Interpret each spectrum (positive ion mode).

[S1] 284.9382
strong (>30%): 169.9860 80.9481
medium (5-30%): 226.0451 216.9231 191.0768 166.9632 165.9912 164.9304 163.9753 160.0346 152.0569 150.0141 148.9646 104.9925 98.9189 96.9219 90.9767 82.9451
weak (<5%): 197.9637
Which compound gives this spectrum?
Likely inorganic or metal-containing ion. A better scan would help confirm this. Estimated probability 0.78. tR 0.2 min.

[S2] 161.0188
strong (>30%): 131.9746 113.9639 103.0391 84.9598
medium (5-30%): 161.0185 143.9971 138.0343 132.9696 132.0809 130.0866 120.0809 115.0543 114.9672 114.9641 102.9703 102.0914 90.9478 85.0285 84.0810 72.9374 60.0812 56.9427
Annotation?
Likely inorganic or metal-containing ion. A better scan would help confirm this. Estimated probability 0.78. tR 0.5 min.

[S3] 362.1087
strong (>30%): 169.0498 [C8H9O4+]
medium (5-30%): 170.0532 158.9647 151.0393 [C8H7O3+] 125.0601 [C7H9O2+] 111.0443 [C6H7O2+] 90.9767
weak (<5%): 273.9637 157.1541 94.0681 91.8919
Which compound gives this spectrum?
Ion formula probably C14H20NO10+. This ion alone may not settle the call. Estimated probability 0.58. tR 1.0 min.

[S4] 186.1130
strong (>30%): 168.1021 [C9H14NO2+] 109.0650 [C7H9O+]
medium (5-30%): 186.1127 [precursor] 169.1057 169.0863 [C9H13O3+] 163.9405 140.1074 [C8H14NO+] 128.9509 123.0806 [C8H11O+] 119.9755 115.1232 105.9349 98.0966 [C6H12N+] 84.9599 81.0702 [C6H9+] 72.0811 [C4H10N+] 55.9350
weak (<5%): 146.0303 117.9595 116.9517 91.8922 86.0966 [C5H12N+]
What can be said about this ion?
Ion C9H16NO3+, likely [M+H]+ of C9H15NO3; structure open. Estimated probability 0.76. tR 2.4 min.

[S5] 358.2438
strong (>30%): 341.2173 [C15H33O8+] 147.1018 [C7H15O3+] 133.0862 [C6H13O3+] 103.0755 [C5H11O2+] 89.0598 [C4H9O2+] 59.0497 [C3H7O+]
medium (5-30%): 342.2206 177.1125 [C8H17O4+] 91.8910
Identity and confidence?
Likely COCCOCCOCCOCCOCCOCCOCCO (C15H32O8, [M+NH4]+). Likely class: Organooxygen compounds. Estimated probability 0.78. tR 2.5 min.
Chance of each structure for C15H32O8 [M+NH4]+: COCCOCCOCCOCCOCCOCCOCCO 0.78; not listed 0.22

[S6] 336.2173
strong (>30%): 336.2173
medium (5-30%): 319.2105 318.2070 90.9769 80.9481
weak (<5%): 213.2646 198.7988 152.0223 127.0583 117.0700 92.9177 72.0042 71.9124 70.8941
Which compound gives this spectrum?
Ion formula probably C19H30NO4+. tR 3.0 min.

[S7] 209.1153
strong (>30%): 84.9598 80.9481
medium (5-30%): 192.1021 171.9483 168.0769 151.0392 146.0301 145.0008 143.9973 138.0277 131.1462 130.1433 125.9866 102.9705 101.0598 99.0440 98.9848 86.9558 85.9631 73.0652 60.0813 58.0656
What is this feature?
By mass alone: 168.0769 C7H10N3O2+, 101.0598 C5H9O2+, 99.0440 C5H7O2+, 73.0652 C4H9O+, 60.0813 C3H10N+, 58.0656 C3H8N+. tR 3.1 min.

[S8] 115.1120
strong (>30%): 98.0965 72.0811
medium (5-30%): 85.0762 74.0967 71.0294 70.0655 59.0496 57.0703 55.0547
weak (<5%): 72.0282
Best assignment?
Mass differences fit C4H8 to 59.0496. By mass alone: 85.0762 C4H9N2+, 74.0967 C4H12N+, 72.0811 C4H10N+, 70.0655 C4H8N+, 59.0496 C3H7O+, 57.0703 C4H9+, 55.0547 C4H7+. tR 3.7 min.

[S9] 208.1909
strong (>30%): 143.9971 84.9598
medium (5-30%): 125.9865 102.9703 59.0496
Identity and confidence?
Ion C10H26NO3+, likely [M+NH4]+ of C10H22O3; structure open. Much of the strong signal is not assigned to this ion. tR 3.7 min.

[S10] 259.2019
strong (>30%): 259.2018 [precursor] 184.1699 [C11H22NO+] 85.0398 [C3H5N2O+] 60.0449 [C2H6NO+]
medium (5-30%): 192.9400 156.1745 [C10H22N+] 123.1169 [C9H15+] 110.1187 102.1106 95.0856 [C7H11+] 91.8916 87.0553 [C3H7N2O+] 83.0492 [C5H7O+] 81.0701 [C6H9+] 71.0859 [C5H11+] 67.0546 [C5H7+] 57.0704 [C4H9+] 52.9825
Annotation?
Ion formula probably C13H27N2O3+. Estimated probability 0.81. tR 3.8 min.

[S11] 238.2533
strong (>30%): 198.2222 [C13H28N+] 73.0399
medium (5-30%): 216.9509 181.0499 159.9690 111.1170 [C8H15+] 100.1121 [C6H14N+] 97.1013 [C7H13+] 84.9599 83.0857 [C6H11+] 69.0702 [C5H9+] 61.0401 57.0704 [C4H9+] 55.0547 [C4H7+]
weak (<5%): 169.1703 167.1546 137.0600 128.1436 [C8H18N+] 107.0857 [C8H11+] 81.0701 [C6H9+] 60.0449 58.0656 [C3H8N+]
Best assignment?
Ion formula probably C16H32N+. This ion alone may not settle the call. Estimated probability 0.77. tR 4.4 min.

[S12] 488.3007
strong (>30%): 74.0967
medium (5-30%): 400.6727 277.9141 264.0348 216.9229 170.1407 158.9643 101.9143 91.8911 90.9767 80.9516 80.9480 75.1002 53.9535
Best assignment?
By mass alone: 170.1407 C7H16N5+, 74.0967 C4H12N+. tR 4.8 min.

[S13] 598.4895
strong (>30%): 133.0863 89.0598
medium (5-30%): 570.7248 439.3285 [C22H47O8+] 280.3368 251.3038 227.1644 [C13H23O3+] 226.9522 158.9644 119.0887 111.1172 [C8H15+] 106.9949 97.1012 [C7H13+] 90.9768 87.0442 [C4H7O2+] 85.1014 [C6H13+] 80.0038 71.0859 [C5H11+] 69.0705 [C5H9+] 69.0109 65.0740 57.0704 [C4H9+]
Identity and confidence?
Tentatively CCCCCCCCCCCCCCCOCCOCCOCCOCCOCCOCCOCCOCCO or a related isomer (C31H64O9, [M+NH4]+). Likely class: Organooxygen compounds. Estimated probability 0.59. tR 6.9 min.
Chance of each structure for C31H64O9 [M+NH4]+: CCCCCCCCCCCCCCCOCCOCCOCCOCCOCCOCCOCCOCCO 0.59; not listed 0.41

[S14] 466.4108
strong (>30%): 133.0862 89.0598
medium (5-30%): 449.3856 [C25H53O6+] 283.1748 239.1492 [C10H23O6+] 177.1122 85.1014 [C6H13+] 71.0859 [C5H11+] 57.0704 [C4H9+]
weak (<5%): 347.3654 195.1238 [C8H19O5+] 184.8893 97.1015 [C7H13+] 91.8916 90.9769
Identity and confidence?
Tentatively CCCCCCCCCCCCCCCOCCOCCOCCOCCOCCO or a related isomer (C25H52O6, [M+NH4]+). Likely class: Organooxygen compounds. Estimated probability 0.54. tR 7.0 min.
Chance of each structure for C25H52O6 [M+NH4]+: CCCCCCCCCCCCCCCOCCOCCOCCOCCOCCO 0.54; not listed 0.46

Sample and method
Source: Homo sapiens
Mass spectrometer: Q Exactive
Study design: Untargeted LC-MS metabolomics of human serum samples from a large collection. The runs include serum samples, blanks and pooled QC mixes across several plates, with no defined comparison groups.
Material: serum
Title: U19 T1000 Serum Untargeted Metabolomics
